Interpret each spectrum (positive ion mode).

add_spectrum(spectrumId="F1", pepmass=670.5109, ions={59.0500: (7, "C3H7O+"), 89.0603: (16, "C4H9O2+"), 133.0862: 5, 227.2006: (14, "C14H27O2+"), 255.2318: (100, "C16H31O2+"), 256.2352: 18})
Result: Ion formula probably C34H72NO11+. This spectrum alone may not be enough to confirm it. Eluted at 18.6 min.
Chance of each structure for C34H68O11 [M+NH4]+: 21% CCCCCCCCCCCCCCCC(=O)OCCOCCOCCOCCOCCOCCOCCOCCOCCO | 79% other

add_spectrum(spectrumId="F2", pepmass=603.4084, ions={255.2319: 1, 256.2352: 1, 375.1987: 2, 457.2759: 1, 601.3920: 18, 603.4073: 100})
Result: The ion is C30H60NaO10+. This ion alone may not settle the call. Eluted at 18.6 min.

add_spectrum(spectrumId="F3", pepmass=663.4086, ions={59.0499: (100, "C3H7O+"), 73.0291: (35, "C3H5O2+"), 117.0913: (23, "C6H13O2+"), 149.0233: (30, "C8H5O3+"), 284.2948: 27, 439.2035: 39, 495.2647: 33, 603.4077: 57, 661.4843: 23, 663.4080: (84, "C32H64KO11+ precursor")})
Result: [M+K]+ of C32H64O11; a weak lead is CCCCCCCCCCCCCC(=O)OCCOCCOCCOCCOCCOCCOCCOCCOCCO or something close to it. This ion alone may not settle the call. Eluted at 18.6 min.

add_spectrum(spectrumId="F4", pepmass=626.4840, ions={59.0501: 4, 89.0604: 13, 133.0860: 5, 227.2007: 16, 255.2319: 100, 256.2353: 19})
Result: Low-mass fragments fit 89.0604 C4H9O2+. Tentative formulas, best first: C32H68NO10+, score 0.45. Eluted at 18.6 min.

add_spectrum(spectrumId="F5", pepmass=581.4272, ions={89.0603: (11, "C4H9O2+"), 171.1381: (5, "C10H19O2+"), 255.2319: (100, "C16H31O2+"), 256.2352: 19})
Result: [M+H]+ of C30H60O10; a weak lead is CCCCCCCCCCCCCC(=O)OCCOCCOCCOCCOCCOCCOCCOCCO or something close to it. Eluted at 18.6 min.
Chance of each structure for C30H60O10 [M+H]+: 67% CCCCCCCCCCCCCC(=O)OCCOCCOCCOCCOCCOCCOCCOCCO | 33% other

add_spectrum(spectrumId="F6", pepmass=582.4586, ions={89.0604: (10, "C4H9O2+"), 133.0863: 4, 227.2006: (15, "C14H27O2+"), 255.2319: (100, "C16H31O2+"), 256.2352: 19})
Result: Ion formula probably C30H64NO9+. This spectrum alone may not be enough to confirm it. Eluted at 18.7 min.
Chance of each structure for C30H60O9 [M+NH4]+: 39% CCCCCCCCCCCCCCCC(=O)OCCOCCOCCOCCOCCOCCOCCO | 61% other

add_spectrum(spectrumId="F7", pepmass=559.3819, ions={331.1724: (2, "C14H28NaO7+"), 473.1986: 1, 559.3813: (100, "C28H56NaO9+ precursor")})
Result: [M+Na]+ of C28H56O9; a weak lead is CCCCCCCCCCCCCC(=O)OCCOCCOCCOCCOCCOCCOCCO or something close to it. Class: Fatty Acyls. This ion alone may not settle the call. Eluted at 18.7 min.

add_spectrum(spectrumId="F8", pepmass=554.4282, ions={89.0603: (9, "C4H9O2+"), 133.0861: 3, 171.1381: (22, "C10H19O2+"), 172.1414: 3, 255.2319: (100, "C16H31O2+"), 256.2351: 18})
Result: [M+NH4]+ of C28H56O9; probably CCCCCCCCCCCCCC(=O)OCCOCCOCCOCCOCCOCCOCCO or a near isomer. Class: Fatty Acyls. Eluted at 18.8 min.
Chance of each structure for C28H56O9 [M+NH4]+: 73% CCCCCCCCCCCCCC(=O)OCCOCCOCCOCCOCCOCCOCCO | 27% other

add_spectrum(spectrumId="F9", pepmass=538.4320, ions={89.0604: 7, 227.2006: (24, "C14H27O2+"), 255.2319: (100, "C16H31O2+"), 256.2353: 20})
Result: Ion formula probably C28H60NO8+. Eluted at 18.8 min.
Chance of each structure for C28H56O8 [M+NH4]+: 19% CCCCCCCCCCCCCC(=O)OCCOCCOCCOCCOCCOCCOCC (in silico) | 81% other

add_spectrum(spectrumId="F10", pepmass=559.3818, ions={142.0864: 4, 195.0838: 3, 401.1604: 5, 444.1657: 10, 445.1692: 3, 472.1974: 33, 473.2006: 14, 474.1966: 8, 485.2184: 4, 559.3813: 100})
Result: The ion is C28H56NaO9+. This ion alone may not settle the call. Eluted at 18.8 min.

add_spectrum(spectrumId="F11", pepmass=494.4057, ions={74.0971: 4, 89.0604: 5, 227.2006: (19, "C14H27O2+"), 255.2317: (100, "C16H31O2+"), 256.2351: 20})
Result: Ion formula probably C26H56NO7+. This spectrum alone may not be enough to confirm it. Eluted at 18.8 min.
Chance of each structure for C26H52O7 [M+NH4]+: 10% CCCCCCCCCCCCCCCCOCCOCCOCCOCCOCC(=O)O | 90% other

add_spectrum(spectrumId="F12", pepmass=510.4023, ions={89.0604: (6, "C4H9O2+"), 171.1379: 4, 227.2004: 4, 255.2318: (100, "C16H31O2+"), 256.2351: 19})
Result: [M+NH4]+ of C26H52O8; a weak lead is CCCCCCCCCCCCCC(=O)OCCOCCOCCOCCOCCOCCO or something close to it. Eluted at 18.9 min.
Chance of each structure for C26H52O8 [M+NH4]+: 58% CCCCCCCCCCCCCC(=O)OCCOCCOCCOCCOCCOCCO | 42% other

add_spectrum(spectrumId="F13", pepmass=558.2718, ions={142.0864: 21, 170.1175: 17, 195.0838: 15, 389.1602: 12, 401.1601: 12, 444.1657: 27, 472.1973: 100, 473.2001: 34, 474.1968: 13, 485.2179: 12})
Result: Not annotated. Eluted at 18.9 min.

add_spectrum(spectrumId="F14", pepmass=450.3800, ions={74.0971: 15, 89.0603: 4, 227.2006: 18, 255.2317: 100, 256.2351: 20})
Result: Ion formula probably C24H52NO6+. Much of the strong signal is not assigned to this ion. Eluted at 18.9 min.

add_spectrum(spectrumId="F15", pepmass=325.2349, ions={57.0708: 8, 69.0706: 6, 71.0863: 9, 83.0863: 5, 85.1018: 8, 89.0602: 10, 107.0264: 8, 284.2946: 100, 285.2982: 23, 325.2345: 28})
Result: Low-mass fragments fit 89.0602 C4H9O2+, 85.1018 C6H13+, 83.0863 C6H11+, 71.0863 C5H11+, 69.0706 C5H9+, 57.0708 C4H9+. Eluted at 18.9 min.

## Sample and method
Organism: Theonella swinhoei
Acquired on: Q Exactive
Sample metadata: strain: yellow chemotype
Data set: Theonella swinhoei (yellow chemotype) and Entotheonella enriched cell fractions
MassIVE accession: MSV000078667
